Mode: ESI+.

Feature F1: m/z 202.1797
60.081 0.06 C3H10N+ loss of C8H14O2, 62.060 0.40 C2H8NO+ loss of C9H16O,
71.050 0.05, 81.070 0.06 C6H9+ loss of C5H15NO2,
83.086 0.03, 84.080 0.05 C5H10N+ loss of C6H14O2,
85.029 1.00 C4H5O2+ loss of C7H19N, 85.065 0.20 C5H9O+ loss of C6H15NO,
86.031 0.07, 102.091 0.72 C5H12NO+ loss of C6H12O,
103.094 0.06, 144.102 0.05 C7H14NO2+ loss of C4H10,
158.129 0.03, 202.180 0.11 C11H24NO2+ precursor
-> Tentatively 4-Hydroxy-1-(2-hydroxyethyl)-2,2,6,6-tetramethylpiperidine, CC1(C)CC(O)CC(C)(C)N1CCO or a related isomer (C11H23NO2, [M+H]+). Confidence 0.61. RT = 102 s.
Structure candidates for C11H23NO2 [M+H]+, most likely first: 4-Hydroxy-1-(2-hydroxyethyl)-2,2,6,6-tetramethylpiperidine, CC1(C)CC(O)CC(C)(C)N1CCO, p=0.37; 1-(2-hydroxyethyl)-2,2,5,5-tetramethylpiperidin-4-ol, CC1(C)CN(CCO)C(C)(C)CC1O, p=0.09; 1-hydroxy-2,2,6-trimethyl-6-propylpiperidin-4-ol, CCCC1(C)CC(O)CC(C)(C)N1O, p=0.04; 1-(2-hydroxyethyl)-2,2,5,6-tetramethylpiperidin-4-ol, CC1C(O)CC(C)(C)N(CCO)C1C, p=0.03; 1-(2-hydroxyethyl)-2,2,6,6-tetramethylpiperidin-3-ol, CC1(C)CCC(O)C(C)(C)N1CCO, p=0.03; not listed, p=0.44

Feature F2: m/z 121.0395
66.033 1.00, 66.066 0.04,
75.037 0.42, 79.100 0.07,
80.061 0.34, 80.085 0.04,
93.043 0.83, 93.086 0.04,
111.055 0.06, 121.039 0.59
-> Ion C6H5N2O+, likely [M+H]+ of C6H4N2O; structure open. RT = 103 s

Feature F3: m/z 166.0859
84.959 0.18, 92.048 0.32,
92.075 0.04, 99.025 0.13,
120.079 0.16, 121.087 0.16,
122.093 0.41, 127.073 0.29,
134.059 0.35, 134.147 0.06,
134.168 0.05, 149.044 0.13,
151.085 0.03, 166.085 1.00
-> Best ion formula, uncertain: C9H12NO2+. RT = 103 s

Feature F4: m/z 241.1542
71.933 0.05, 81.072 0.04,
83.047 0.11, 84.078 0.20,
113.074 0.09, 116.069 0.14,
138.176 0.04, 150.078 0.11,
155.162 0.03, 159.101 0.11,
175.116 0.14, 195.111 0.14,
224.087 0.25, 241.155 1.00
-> Best ion formula, uncertain: C12H21N2O3+. This scan alone may not settle the call. RT = 105 s

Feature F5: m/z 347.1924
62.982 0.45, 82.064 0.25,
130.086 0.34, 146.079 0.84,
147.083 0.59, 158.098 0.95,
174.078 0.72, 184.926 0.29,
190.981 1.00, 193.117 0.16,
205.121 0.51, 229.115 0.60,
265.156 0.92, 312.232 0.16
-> Small ions: 130.086 C6H12NO2+, 82.064 C5H8N+. No formula scored well. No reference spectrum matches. RT = 105 s

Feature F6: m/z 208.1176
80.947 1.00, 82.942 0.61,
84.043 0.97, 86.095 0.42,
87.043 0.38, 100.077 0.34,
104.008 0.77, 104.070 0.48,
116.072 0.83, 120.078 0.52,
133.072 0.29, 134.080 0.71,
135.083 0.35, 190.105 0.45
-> Ion C8H18NO5+, likely [M+H]+ of C8H17NO5; structure open. RT = 108 s

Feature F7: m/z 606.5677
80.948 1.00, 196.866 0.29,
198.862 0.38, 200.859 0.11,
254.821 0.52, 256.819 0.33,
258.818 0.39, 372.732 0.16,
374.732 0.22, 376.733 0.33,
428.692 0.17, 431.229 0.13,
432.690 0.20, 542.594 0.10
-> Likely inorganic or metal-containing ion. Confidence 0.80. RT = 108 s

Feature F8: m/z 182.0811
70.065 0.12 C4H8N+ loss of C5H4O3, 81.069 0.36 C6H9+ loss of C3H3NO3,
91.055 0.92 C7H7+ benzyl/tropylium, 95.049 0.46 C6H7O+ (*c1ccc(O)cc1),
96.068 0.12, 109.075 0.29,
119.048 0.54 C8H7O+ loss of CH5NO2, 120.052 0.19,
123.043 0.33, 123.116 0.16,
136.075 1.00 C8H10NO+ tyrosine immonium, 138.054 0.08 C7H8NO2+ loss of C2H4O,
147.042 0.27, 178.182 0.08
-> [M+H]+ of C9H11NO3, probably Tyrosine, NC(Cc1ccc(O)cc1)C(=O)O. Likely class: Carboxylic acids and derivatives. This scan alone may not settle the call. Confidence 0.85. RT = 110 s.
Structure candidates for C9H11NO3 [M+H]+, most likely first: Tyrosine, NC(Cc1ccc(O)cc1)C(=O)O, p=0.85; not listed, p=0.15

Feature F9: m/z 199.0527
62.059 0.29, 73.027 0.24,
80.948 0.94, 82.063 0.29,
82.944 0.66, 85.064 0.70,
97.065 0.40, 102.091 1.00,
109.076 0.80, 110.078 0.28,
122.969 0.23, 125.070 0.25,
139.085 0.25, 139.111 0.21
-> Small ions: 109.076 C6H9N2+, 97.065 C6H9O+, 73.027 C3H5O2+. No formula scored well. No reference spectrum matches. RT = 113 s

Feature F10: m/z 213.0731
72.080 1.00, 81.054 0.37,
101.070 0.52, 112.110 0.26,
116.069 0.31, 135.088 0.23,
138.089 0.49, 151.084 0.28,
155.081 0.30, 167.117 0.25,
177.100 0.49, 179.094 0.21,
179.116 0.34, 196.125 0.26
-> Best ion formula, uncertain: C8H14NaO5+. Another ion of the same compound would help confirm this. Much of the strong signal is not assigned to this ion. RT = 113 s

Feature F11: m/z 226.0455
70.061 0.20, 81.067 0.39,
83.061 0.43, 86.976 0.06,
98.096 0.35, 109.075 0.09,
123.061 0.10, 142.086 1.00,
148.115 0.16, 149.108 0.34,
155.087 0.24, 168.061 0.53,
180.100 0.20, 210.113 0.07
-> Small ions: 83.061 C4H7N2+. No formula scored well. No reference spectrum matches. RT = 114 s

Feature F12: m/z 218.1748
78.054 0.29 C2H8NO2+ loss of C9H16O, 81.070 0.10 C6H9+ loss of C5H15NO3,
82.944 0.17, 84.044 0.13 C4H6NO+ loss of C7H18O2,
85.065 0.11 C5H9O+ loss of C6H15NO2, 103.017 0.12,
115.024 0.15, 118.086 1.00 C5H12NO2+ loss of C6H12O,
123.116 0.21 C9H15+ loss of C2H9NO3, 127.965 0.07,
146.080 0.18 C6H12NO3+ loss of C5H12, 147.076 0.10,
160.078 0.22, 160.102 0.04
-> Ion C11H24NO3+, likely [M+H]+ of C11H23NO3; structure open. Confidence 0.75. RT = 114 s.
Structure candidates for C11H23NO3 [M+H]+, most likely first: 1-(2-hydroperoxyethyl)-2,2,6,6-tetramethylpiperidin-4-ol, CC1(C)CC(O)CC(C)(C)N1CCOO, p=0.11; not listed, p=0.89

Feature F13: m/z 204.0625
62.060 0.15 C2H8NO+ loss of C7H3NaO2, 70.066 0.11 C4H8N+ loss of C5H3NaO3,
71.060 0.41, 72.063 0.11,
80.949 0.02, 85.028 1.00 C4H5O2+ loss of C5H6NNaO,
87.045 0.05 C4H7O2+ loss of C5H4NNaO, 97.039 0.09,
130.122 0.06, 144.099 0.12,
147.054 0.06, 158.124 0.07,
159.091 0.15, 179.134 0.04
-> Best ion formula, uncertain: C9H11NNaO3+. Another ion of the same compound would help confirm this. Confidence 0.81. RT = 116 s

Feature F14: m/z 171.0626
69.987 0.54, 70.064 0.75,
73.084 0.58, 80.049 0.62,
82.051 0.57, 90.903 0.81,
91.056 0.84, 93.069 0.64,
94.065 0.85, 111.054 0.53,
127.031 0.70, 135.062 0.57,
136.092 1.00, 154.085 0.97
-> Small ions: 111.054 C5H7N2O+, 94.065 C6H8N+, 93.069 C7H9+, 80.049 C5H6N+. No formula scored well. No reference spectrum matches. RT = 116 s

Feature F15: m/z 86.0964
68.048 0.93, 68.082 0.05,
69.070 1.00 C5H9+ loss of NH3
-> Ion formula C5H12N+; adduct and structure open. Confidence 1.00. RT = 119 s

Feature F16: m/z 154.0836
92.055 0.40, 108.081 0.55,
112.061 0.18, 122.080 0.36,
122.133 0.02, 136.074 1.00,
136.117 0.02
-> Best ion formula, uncertain: C6H13NNaO2+. This scan alone may not settle the call. RT = 121 s

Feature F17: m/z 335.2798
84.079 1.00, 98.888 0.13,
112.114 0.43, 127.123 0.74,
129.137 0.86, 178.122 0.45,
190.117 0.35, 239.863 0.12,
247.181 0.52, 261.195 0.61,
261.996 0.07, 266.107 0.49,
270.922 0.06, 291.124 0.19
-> Best ion formula, uncertain: C19H35N4O+. RT = 122 s

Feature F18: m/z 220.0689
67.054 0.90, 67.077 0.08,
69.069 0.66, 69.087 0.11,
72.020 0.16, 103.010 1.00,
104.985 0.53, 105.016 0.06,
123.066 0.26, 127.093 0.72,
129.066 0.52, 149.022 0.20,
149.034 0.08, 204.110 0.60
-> Best ion formula, uncertain: C8H11N3NaO3+. Another ion of the same compound would help confirm this. Much of the strong signal is not assigned to this ion. RT = 122 s

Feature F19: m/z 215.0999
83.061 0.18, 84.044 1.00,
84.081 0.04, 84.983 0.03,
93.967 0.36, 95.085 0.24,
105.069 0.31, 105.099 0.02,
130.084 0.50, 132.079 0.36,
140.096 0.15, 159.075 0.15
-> Ion formula C7H16N2NaO4+; adduct and structure open. Another ion of the same compound would help confirm this. RT = 125 s

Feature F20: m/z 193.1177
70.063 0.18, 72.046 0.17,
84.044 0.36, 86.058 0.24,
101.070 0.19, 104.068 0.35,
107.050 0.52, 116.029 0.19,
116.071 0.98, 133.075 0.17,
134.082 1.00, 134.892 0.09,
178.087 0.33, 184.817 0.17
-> Best ion formula, uncertain: C7H17N2O4+. RT = 127 s

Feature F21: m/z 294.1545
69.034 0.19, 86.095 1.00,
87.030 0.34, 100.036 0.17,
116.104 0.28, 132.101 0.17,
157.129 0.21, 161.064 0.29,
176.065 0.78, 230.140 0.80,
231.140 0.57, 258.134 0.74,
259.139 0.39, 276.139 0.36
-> Ion C12H24NO7+, likely [M+H]+ of C12H23NO7; structure open. RT = 127 s

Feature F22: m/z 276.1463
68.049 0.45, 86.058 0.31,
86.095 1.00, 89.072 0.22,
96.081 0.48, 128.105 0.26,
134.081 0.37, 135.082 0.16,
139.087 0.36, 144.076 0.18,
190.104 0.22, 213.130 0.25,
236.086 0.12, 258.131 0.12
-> Small ions: 144.076 C5H10N3O2+, 139.087 C7H11N2O+, 96.081 C6H10N+, 89.072 C3H9N2O+, 68.049 C4H6N+. No formula scored well. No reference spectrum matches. RT = 129 s

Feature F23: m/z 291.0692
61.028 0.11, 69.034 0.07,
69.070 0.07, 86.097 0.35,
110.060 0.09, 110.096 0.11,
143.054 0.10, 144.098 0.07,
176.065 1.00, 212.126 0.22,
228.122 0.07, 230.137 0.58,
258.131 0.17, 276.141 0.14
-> Ion formula C10H12N4NaO5+; adduct and structure open. This scan alone may not settle the call. RT = 133 s

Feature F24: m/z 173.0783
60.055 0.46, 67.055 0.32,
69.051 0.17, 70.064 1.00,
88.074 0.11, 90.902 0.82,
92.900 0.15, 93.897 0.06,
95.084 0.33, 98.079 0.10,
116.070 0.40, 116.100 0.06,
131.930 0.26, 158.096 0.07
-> Likely inorganic or metal-containing ion. This scan alone may not settle the call. Confidence 0.78. RT = 140 s

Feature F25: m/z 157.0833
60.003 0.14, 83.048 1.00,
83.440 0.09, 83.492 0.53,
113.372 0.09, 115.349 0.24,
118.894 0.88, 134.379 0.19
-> Likely inorganic or metal-containing ion. This scan alone may not settle the call. Confidence 0.67. RT = 143 s

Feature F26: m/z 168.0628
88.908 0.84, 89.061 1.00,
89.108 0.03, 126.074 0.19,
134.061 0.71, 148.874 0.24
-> Ion formula C6H11NNaO3+; adduct and structure open. Another ion of the same compound would help confirm this. Much of the strong signal is not assigned to this ion. RT = 143 s

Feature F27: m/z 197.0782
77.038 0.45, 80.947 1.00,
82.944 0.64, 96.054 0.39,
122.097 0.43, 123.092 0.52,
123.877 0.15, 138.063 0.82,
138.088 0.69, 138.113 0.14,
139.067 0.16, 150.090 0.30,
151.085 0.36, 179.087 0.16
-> Small ions: 123.092 C7H11N2+. No formula scored well. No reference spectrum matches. RT = 143 s

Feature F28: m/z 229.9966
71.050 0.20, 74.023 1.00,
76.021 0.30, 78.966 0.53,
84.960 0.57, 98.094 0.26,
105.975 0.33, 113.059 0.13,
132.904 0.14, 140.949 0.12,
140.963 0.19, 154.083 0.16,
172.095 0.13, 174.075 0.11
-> Small ions: 74.023 C2H4NO2+. No formula scored well. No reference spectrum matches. RT = 146 s

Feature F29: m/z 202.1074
62.061 0.08 C2H8NO+ loss of C7H8O3, 70.064 0.12,
82.028 0.11 C4H4NO+ loss of C5H12O3, 84.082 0.16 C5H10N+ loss of C4H6O4,
85.028 0.19 C4H5O2+ loss of C5H11NO2, 88.039 0.13 C3H6NO2+ loss of C6H10O2,
98.061 0.10 C5H8NO+ loss of C4H8O3, 102.092 0.09 C5H12NO+ loss of C4H4O3,
112.110 0.09, 121.877 0.09,
146.081 0.10 C6H12NO3+ loss of C3H4O, 157.074 0.11,
185.070 0.13, 202.107 1.00 C9H16NO4+ precursor
-> Best ion formula, uncertain: C9H16NO4+. Confidence 0.79. RT = 149 s

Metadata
Organism: Homo sapiens
Instrument: 6540 Q-TOF LC/MS
Preparation in this study: Intracellular metabolites extracted with cold acetonitrile/water and methanol:ACN:water; HSS T3 C18 reversed-phase UPLC, Agilent 6540 Q-TOF, positive mode, data-dependent MS/MS.
Material: MAIT cells (CD161+ TCR Va7.2+), intracellular extract
Treatment: unstimulated control
Time: 16 h
Project: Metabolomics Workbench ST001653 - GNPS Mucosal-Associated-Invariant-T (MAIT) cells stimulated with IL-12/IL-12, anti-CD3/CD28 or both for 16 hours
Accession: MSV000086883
